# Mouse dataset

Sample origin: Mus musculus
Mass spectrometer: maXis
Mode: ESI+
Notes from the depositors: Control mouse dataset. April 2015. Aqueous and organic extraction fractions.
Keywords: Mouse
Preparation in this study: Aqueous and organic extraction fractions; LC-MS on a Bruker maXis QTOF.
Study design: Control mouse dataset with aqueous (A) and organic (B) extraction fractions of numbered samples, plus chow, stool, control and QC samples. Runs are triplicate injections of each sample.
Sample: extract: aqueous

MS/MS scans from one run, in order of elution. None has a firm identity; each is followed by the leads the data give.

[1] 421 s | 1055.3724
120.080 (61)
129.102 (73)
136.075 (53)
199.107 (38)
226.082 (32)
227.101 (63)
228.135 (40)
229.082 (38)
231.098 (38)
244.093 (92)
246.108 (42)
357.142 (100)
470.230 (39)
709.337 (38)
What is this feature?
Small ions: 129.102 C6H13N2O+, 120.080 C8H10N+.

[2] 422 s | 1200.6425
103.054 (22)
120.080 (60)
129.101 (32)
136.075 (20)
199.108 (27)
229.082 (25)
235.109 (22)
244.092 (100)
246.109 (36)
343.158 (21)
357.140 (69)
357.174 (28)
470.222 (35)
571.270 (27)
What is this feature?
Small ions: 120.080 C8H10N+, 103.054 C8H7+.

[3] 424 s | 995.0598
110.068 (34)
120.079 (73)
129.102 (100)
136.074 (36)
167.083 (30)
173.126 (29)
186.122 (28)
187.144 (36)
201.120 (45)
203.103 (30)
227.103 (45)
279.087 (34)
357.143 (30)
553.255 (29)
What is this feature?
Small ions: 129.102 C6H13N2O+.

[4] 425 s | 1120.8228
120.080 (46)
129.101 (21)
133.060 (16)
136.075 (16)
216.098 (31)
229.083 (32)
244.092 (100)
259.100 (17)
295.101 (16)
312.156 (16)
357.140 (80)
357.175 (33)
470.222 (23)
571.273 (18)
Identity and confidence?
Small ions: 120.080 C8H10N+.

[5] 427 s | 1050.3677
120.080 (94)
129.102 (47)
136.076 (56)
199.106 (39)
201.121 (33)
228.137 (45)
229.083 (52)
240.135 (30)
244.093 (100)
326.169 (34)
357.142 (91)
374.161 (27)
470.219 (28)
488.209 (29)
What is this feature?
Small ions: 129.102 C6H13N2O+, 120.080 C8H10N+.

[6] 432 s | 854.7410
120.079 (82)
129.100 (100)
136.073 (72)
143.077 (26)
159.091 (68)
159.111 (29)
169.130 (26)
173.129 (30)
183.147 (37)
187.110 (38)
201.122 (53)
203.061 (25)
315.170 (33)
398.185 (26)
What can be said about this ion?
Small ions: 159.091 C10H11N2+, 120.079 C8H10N+.

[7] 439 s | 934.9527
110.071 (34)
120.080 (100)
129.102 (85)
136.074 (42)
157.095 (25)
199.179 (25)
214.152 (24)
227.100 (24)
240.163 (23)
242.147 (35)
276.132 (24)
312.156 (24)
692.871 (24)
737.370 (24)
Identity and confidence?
Small ions: 129.102 C6H13N2O+, 120.080 C8H10N+.

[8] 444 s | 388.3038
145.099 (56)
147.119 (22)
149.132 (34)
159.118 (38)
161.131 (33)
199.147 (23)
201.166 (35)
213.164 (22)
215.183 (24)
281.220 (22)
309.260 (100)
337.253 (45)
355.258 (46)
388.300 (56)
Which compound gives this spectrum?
Small ions: 161.131 C12H17+, 149.132 C11H17+.

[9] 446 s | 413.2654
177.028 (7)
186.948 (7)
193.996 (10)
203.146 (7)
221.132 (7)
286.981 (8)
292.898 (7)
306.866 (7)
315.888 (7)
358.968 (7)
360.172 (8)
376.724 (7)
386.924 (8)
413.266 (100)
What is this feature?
Tentative composition C24H38NaO4+. This scan alone may not settle the call.

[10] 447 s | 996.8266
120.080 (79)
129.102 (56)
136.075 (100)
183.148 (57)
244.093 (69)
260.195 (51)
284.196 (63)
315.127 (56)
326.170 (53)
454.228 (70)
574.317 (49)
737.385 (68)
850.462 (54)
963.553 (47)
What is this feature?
Small ions: 136.075 C8H10NO+, 129.102 C6H13N2O+, 120.080 C8H10N+.

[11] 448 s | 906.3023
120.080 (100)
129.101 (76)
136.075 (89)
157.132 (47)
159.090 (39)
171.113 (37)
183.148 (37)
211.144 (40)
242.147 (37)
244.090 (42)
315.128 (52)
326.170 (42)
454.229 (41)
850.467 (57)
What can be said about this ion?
Small ions: 136.075 C8H10NO+, 120.080 C8H10N+.

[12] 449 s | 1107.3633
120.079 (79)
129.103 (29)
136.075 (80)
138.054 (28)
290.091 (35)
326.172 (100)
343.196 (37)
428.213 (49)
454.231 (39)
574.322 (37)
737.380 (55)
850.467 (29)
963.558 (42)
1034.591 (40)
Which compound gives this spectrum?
Small ions: 120.079 C8H10N+.

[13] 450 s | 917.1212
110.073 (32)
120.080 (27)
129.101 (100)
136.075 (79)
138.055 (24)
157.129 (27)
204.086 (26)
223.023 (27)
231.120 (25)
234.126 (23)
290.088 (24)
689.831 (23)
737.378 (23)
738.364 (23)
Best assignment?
Small ions: 138.055 C7H8NO2+, 120.080 C8H10N+.

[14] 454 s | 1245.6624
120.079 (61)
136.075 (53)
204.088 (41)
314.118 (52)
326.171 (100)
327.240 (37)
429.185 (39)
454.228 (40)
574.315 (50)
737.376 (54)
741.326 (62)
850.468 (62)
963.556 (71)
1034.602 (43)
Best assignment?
Small ions: 136.075 C8H10NO+, 120.079 C8H10N+.

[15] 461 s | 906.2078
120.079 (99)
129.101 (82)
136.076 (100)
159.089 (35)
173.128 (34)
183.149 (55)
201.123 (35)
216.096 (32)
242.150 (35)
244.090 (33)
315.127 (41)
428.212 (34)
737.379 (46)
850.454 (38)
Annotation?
Small ions: 136.076 C8H10NO+.

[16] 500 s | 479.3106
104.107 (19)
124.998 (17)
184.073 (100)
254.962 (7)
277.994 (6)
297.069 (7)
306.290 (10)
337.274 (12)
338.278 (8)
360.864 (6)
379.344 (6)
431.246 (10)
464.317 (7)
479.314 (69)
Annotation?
Small ions: 104.107 C5H14NO+. Ranked ion formulas (unconfirmed): C26H43N2O6+ (score 0.16, explains 55%).

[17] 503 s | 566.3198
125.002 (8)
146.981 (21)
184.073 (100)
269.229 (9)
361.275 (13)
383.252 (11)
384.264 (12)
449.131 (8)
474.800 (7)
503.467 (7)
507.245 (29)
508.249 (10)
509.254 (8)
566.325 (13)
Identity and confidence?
Tentative composition C28H50NNaO7P+.
Assigned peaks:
566.325 precursor
507.245 C25H41NaO7P+ (C3H9N lost)
361.275 C26H35N+•
146.981 C2H5NaO4P+

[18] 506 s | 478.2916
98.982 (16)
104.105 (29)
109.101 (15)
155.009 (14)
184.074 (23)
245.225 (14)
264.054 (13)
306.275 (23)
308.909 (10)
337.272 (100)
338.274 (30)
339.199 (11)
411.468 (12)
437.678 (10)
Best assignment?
The ion is C23H45NO7P+.

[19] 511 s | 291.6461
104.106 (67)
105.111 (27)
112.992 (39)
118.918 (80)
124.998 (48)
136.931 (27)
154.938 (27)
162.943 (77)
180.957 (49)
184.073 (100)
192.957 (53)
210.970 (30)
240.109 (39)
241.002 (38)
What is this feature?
No annotation.

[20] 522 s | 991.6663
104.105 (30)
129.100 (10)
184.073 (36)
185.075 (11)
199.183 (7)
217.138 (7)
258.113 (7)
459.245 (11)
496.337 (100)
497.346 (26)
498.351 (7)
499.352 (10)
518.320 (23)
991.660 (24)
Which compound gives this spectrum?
The ion is C48H101N2O14P2+. This scan alone may not settle the call.
Assigned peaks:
991.660 precursor
184.073 C5H15NO4P+

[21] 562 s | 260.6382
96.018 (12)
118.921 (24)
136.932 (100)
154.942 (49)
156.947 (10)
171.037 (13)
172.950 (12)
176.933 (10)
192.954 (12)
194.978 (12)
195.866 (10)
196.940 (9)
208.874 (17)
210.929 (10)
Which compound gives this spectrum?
Reads as inorganic or metal-containing ion.

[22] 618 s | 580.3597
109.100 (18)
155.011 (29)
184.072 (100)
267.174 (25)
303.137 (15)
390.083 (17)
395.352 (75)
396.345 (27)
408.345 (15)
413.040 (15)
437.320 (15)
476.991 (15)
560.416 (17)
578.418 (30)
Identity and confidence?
Tentative composition C28H55NO9P+.

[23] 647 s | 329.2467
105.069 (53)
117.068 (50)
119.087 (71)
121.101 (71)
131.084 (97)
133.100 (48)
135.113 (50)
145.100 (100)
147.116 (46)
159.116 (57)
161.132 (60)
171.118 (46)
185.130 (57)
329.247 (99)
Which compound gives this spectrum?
The ion is C22H33O2+. This scan alone may not settle the call.

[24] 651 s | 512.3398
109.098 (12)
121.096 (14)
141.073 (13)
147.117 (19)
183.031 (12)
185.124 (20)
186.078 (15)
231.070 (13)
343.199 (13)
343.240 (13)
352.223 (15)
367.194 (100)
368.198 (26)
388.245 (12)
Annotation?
Tentative composition C28H50NO5S+. This scan alone may not settle the call.

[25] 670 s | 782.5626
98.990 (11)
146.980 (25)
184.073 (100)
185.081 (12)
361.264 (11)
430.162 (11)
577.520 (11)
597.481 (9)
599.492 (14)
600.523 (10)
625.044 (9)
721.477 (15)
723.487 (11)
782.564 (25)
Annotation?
Tentative composition C42H82NNaO8P+. This scan alone may not settle the call.
Assigned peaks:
782.564 precursor
723.487 C39H73NaO8P+ (C3H9N lost)
577.520 C40H67NO+•
185.081 C9H13O4+
146.980 C2H5NaO4P+

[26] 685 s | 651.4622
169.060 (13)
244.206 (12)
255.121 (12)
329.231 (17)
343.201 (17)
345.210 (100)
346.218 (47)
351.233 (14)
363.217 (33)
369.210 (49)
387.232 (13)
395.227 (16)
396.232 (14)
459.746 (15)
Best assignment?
Small ions: 169.060 C7H9N2O3+.

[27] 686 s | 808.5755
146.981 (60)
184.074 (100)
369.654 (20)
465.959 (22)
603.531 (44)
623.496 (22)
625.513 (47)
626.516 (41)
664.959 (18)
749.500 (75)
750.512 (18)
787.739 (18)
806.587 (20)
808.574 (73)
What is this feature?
Tentative composition C44H84NNaO8P+. This scan alone may not settle the call.

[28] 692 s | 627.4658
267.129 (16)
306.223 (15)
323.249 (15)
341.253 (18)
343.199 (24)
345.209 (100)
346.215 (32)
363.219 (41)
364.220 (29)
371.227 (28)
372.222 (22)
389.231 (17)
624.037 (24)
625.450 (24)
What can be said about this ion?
No annotation.

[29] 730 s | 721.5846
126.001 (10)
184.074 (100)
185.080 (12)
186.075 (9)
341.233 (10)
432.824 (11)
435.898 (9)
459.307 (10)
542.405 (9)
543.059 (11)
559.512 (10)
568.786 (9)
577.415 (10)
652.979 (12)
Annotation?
A weak lead: SM 34:0;O3, C39H81N2O7P, [M+H]+.
Assigned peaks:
184.074 C12H10NO+
